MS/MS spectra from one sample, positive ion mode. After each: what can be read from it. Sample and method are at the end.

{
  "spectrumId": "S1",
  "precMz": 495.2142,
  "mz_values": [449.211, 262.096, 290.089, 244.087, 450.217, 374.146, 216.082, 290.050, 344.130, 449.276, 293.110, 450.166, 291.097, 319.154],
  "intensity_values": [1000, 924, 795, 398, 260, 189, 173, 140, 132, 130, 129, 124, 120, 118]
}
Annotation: Losses from the precursor: CH2O2 to 449.211. Ranked ion formulas (unconfirmed): C27H31N2O7+, score 0.21; C24H35N2O7S+, score 0.13. Observed at 0.9 min.

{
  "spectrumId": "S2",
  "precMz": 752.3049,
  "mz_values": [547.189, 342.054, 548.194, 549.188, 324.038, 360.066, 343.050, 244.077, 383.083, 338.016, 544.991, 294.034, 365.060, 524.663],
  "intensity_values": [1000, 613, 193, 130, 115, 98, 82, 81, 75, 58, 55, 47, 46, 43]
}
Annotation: Ranked ion formulas (unconfirmed): C43H46NO11+, score 0.27. Observed at 1.0 min.

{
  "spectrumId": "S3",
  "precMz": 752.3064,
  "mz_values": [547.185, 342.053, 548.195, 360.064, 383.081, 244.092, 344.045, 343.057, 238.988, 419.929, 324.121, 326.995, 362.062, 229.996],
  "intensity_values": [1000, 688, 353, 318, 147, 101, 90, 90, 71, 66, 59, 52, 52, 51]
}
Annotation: Ranked ion formulas (unconfirmed): C43H46NO11+, score 0.13. Observed at 1.0 min.

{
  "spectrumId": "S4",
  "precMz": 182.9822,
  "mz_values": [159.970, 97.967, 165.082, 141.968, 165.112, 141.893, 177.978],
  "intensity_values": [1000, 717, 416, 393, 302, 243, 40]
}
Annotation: Reads as inorganic or metal-containing ion. A better scan would help confirm this. Observed at 1.1 min.

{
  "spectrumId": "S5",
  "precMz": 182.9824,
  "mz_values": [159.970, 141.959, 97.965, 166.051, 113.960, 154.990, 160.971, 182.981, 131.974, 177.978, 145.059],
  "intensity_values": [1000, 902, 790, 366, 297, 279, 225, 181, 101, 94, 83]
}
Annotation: Reads as inorganic or metal-containing ion. Observed at 1.2 min.

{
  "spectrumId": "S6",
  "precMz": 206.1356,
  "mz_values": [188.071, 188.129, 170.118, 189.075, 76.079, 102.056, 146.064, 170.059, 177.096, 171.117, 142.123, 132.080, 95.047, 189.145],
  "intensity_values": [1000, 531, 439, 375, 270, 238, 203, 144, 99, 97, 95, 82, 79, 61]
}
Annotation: Ion formula probably C9H20NO4+. Observed at 1.2 min.

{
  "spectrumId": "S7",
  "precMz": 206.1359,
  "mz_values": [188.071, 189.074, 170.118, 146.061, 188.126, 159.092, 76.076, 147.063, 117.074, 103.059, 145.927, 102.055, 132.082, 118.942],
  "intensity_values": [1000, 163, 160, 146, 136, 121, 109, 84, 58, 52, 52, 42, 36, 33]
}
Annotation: Ion formula probably C9H20NO4+. Observed at 1.2 min.

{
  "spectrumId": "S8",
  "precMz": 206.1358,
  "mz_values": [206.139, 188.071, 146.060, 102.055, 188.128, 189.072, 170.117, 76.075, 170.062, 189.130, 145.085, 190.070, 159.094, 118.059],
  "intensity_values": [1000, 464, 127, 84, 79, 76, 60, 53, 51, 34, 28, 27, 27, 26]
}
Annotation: Composition C9H20NO4+; not identified further. A better scan would help confirm this. Observed at 1.3 min.

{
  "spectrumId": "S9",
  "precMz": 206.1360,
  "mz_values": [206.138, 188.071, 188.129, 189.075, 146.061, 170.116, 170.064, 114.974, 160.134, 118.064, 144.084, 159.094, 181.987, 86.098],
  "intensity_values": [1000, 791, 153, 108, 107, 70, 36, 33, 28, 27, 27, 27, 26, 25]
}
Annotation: Ion formula probably C9H20NO4+. Observed at 1.3 min.

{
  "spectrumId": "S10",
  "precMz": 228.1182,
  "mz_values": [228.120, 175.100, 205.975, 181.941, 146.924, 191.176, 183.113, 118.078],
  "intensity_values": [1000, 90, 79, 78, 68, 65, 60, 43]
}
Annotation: Ion formula probably C9H19NNaO4+. Another ion of the same compound would help confirm this. Observed at 1.4 min.

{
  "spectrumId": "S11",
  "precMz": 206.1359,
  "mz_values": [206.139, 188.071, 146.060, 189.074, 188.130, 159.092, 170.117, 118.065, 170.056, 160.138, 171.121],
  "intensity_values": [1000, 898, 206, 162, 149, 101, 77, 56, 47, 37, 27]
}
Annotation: Ion formula probably C9H20NO4+. Some main peaks are unassigned, so the spectrum may be mixed. Observed at 1.4 min.

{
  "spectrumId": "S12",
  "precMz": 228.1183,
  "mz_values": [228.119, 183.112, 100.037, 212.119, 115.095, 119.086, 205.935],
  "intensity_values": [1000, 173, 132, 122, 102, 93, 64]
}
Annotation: Ion formula probably C9H19NNaO4+. Another ion of the same compound would help confirm this. Observed at 1.4 min.

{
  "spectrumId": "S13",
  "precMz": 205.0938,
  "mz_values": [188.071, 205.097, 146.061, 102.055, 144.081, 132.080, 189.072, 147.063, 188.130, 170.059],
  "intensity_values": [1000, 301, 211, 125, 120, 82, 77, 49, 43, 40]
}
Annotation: Ion formula probably C6H13N4O4+. Possibly formed in the source. Observed at 1.4 min.

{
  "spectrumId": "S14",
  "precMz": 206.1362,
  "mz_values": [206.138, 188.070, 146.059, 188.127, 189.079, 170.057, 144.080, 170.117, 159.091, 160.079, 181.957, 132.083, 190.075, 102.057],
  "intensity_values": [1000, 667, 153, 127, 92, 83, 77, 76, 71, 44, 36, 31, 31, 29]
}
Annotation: Ion formula probably C9H20NO4+. Observed at 1.4 min.

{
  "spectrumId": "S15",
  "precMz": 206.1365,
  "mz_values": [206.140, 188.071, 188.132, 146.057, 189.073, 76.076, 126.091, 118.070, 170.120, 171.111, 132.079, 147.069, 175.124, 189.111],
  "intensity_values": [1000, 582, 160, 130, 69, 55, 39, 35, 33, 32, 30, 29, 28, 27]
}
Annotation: Composition C9H20NO4+; not identified further. Observed at 1.4 min.

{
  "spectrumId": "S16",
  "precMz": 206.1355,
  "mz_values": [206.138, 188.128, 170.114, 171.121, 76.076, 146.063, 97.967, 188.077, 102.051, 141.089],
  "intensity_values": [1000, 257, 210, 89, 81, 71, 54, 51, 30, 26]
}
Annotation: Losses from the precursor: 2 H2O to 170.114. Observed at 1.5 min.

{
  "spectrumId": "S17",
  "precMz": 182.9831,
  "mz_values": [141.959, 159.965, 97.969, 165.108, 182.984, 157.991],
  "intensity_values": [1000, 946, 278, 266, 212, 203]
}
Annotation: Reads as inorganic or metal-containing ion. A better scan would help confirm this. Observed at 1.7 min.

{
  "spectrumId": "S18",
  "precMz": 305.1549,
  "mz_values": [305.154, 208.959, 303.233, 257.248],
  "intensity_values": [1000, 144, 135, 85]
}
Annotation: Ion formula probably C12H26NaO7+. Another ion of the same compound would help confirm this. Observed at 1.8 min.

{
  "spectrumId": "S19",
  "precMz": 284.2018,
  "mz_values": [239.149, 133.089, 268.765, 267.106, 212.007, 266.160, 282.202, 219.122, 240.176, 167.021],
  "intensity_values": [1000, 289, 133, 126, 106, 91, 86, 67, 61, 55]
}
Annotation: Ranked ion formulas (unconfirmed): C16H30NOS+, score 0.34. Observed at 1.8 min.

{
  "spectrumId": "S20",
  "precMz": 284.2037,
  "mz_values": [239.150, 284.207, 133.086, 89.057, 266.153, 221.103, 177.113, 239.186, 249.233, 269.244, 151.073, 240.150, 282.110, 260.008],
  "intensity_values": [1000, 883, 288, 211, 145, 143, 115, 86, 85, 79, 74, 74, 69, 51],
  "ann": ["C10H23O6+ (C2H7N lost)", "C12H30NO6+ (precursor)", "C6H13O3+ (C6H17NO3 lost)", "", "", "", "", "", "", "", "", "", "", ""]
}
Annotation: Ion formula probably C12H30NO6+. A better scan would help confirm this. Observed at 1.8 min.
Possible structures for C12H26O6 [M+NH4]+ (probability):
  0.18 3,6,9,12,15-Pentaoxaheptadecan-1-ol, CCOCCOCCOCCOCCOCCO
  0.82 other

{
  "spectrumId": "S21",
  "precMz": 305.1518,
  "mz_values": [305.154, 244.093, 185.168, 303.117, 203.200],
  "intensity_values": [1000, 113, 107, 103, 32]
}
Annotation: Ion formula probably C19H22NaO2+. Another ion of the same compound would help confirm this. Observed at 1.8 min.

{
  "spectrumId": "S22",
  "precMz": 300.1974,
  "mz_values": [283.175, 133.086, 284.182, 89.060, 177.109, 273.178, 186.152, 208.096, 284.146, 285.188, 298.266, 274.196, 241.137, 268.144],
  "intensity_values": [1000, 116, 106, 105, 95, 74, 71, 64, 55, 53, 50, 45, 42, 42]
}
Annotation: Ion formula probably C19H26NO2+. A better scan would help confirm this. Observed at 1.9 min.

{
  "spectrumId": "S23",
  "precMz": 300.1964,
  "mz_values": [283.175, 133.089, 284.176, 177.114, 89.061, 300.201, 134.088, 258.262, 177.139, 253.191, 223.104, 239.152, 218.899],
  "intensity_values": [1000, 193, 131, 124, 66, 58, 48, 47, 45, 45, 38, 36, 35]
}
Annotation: Ion formula probably C19H26NO2+. Some main peaks are unassigned, so the spectrum may be mixed. Observed at 2.0 min.

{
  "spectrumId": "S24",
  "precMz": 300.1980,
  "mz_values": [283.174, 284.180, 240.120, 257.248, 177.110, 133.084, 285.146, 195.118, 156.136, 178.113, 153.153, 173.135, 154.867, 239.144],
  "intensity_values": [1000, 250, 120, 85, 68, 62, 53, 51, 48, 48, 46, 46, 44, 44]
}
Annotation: Ion formula probably C19H26NO2+. Observed at 2.0 min.

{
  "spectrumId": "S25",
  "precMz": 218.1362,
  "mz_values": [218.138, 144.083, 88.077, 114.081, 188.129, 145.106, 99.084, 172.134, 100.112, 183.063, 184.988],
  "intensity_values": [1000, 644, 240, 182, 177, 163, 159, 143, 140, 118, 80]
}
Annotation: Ion formula probably C10H20NO4+. A better scan would help confirm this. Observed at 2.0 min.

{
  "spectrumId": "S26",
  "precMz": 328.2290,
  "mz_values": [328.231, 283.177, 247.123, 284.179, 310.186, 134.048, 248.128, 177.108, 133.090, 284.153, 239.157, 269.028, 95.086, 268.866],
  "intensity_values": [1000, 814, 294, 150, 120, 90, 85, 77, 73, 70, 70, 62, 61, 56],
  "ann": ["C14H34NO7+ (precursor)", "C12H27O7+ (C2H7N lost)", "", "", "", "", "", "", "", "", "", "", "C7H11+", ""]
}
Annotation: Ion formula probably C14H34NO7+. A better scan would help confirm this. Observed at 2.1 min.
Possible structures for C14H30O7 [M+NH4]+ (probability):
  0.33 CCOCCOCCOCCOCCOCCOCCO
  0.67 other

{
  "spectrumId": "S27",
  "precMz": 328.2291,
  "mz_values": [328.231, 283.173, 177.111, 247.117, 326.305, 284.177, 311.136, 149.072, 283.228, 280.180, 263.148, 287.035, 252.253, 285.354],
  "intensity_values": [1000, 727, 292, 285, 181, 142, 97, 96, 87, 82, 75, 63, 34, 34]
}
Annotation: Ion formula probably C14H34NO7+. A better scan would help confirm this. Observed at 2.1 min.

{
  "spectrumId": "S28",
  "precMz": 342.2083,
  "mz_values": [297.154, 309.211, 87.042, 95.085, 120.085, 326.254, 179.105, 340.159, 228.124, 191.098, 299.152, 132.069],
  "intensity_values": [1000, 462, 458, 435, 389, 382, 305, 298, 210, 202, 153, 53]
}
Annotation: Fragments with one fitting formula: 87.042 C4H7O2+. Ranked ion formulas (unconfirmed): C18H32NO3S+, score 0.35. Observed at 2.1 min.

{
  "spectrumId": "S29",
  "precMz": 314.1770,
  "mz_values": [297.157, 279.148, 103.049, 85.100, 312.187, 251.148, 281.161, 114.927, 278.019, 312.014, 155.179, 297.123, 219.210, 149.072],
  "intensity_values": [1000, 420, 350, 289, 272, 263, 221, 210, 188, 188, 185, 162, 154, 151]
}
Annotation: Ion formula probably C19H24NO3+. A better scan would help confirm this. Some main peaks are unassigned, so the spectrum may be mixed. Observed at 2.1 min.

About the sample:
Organism: Homo sapiens
Mass spectrometer: maXis
Preparation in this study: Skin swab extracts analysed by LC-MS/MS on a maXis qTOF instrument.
Material: skin swab extract
Data set: skin swabs
Repository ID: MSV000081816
